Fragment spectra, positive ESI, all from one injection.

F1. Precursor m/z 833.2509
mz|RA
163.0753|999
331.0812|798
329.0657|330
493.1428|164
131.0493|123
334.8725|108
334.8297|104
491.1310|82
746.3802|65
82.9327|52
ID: Best ion formula, uncertain: C39H45O20+. Another ion of the same compound would help confirm this. RT = 268 s.
Peak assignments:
m/z 131.0493 C9H7O+
m/z 163.0753 C10H11O2+
m/z 329.0657 C17H13O7+
m/z 331.0812 C17H15O7+
m/z 493.1428 C16H29O17+

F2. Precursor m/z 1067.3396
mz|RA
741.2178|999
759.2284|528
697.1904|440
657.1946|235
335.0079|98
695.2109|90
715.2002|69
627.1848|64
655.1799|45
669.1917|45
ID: Likely formula C25H30O12 ([2M+Na]+, ion C50H60NaO24+). Another ion of the same compound would help confirm this. RT = 319 s.
Peak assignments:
m/z 669.1917 C35H34NaO12+

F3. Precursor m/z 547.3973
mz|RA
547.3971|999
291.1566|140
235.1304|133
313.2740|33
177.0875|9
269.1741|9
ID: Formula: undetermined. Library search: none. RT = 472 s

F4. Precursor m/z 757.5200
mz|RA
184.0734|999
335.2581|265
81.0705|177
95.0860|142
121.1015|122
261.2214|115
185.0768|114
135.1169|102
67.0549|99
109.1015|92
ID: By mass alone: 135.1169 C10H15+, 121.1015 C9H13+, 109.1015 C8H13+, 95.0860 C7H11+, 81.0705 C6H9+, 67.0549 C5H7+. Formula: undetermined. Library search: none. RT = 475 s

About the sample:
Source: Schizachyrium scoparium
Acquired on: Orbitrap Fusion
This injection: setting: botanical garden, adult live plants; material: stem
Dataset: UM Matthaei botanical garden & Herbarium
Tags: Plant peptides
